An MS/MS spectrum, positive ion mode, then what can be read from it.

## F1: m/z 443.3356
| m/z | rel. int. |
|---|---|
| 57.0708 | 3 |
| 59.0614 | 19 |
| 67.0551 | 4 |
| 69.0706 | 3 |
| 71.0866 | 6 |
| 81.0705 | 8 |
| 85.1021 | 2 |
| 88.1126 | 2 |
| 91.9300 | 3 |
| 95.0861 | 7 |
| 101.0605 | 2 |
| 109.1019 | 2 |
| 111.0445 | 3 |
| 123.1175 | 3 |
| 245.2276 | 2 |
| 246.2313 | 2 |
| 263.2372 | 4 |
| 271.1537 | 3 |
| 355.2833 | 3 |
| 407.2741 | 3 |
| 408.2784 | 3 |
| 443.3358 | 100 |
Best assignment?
Ion formula probably C23H48NaO6+. This ion alone may not settle the call. Retention time: 4.4 min.
Peak formulas, by exact mass: 57.0708 = C4H9+; 67.0551 = C5H7+; 69.0706 = C5H9+; 71.0866 = C5H11+; 81.0705 = C6H9+; 85.1021 = C6H13+; 95.0861 = C7H11+; 101.0605 = C5H9O2+; 109.1019 = C8H13+; 111.0445 = C6H7O2+; 123.1175 = C9H15+; 263.2372 = C16H32NaO+ loss of C7H16O5; 271.1537 = C12H24NaO5+ loss of C11H24O; 443.3358 = C23H48NaO6+ (precursor)

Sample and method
Organism or sample type: Homo sapiens
MS platform: Q-Exactive
Preparation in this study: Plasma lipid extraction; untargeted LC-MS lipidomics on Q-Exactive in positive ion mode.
Clinical group: normal control
Method: positive mode LC-MS, Q-Exactive
Material: plasma
Title: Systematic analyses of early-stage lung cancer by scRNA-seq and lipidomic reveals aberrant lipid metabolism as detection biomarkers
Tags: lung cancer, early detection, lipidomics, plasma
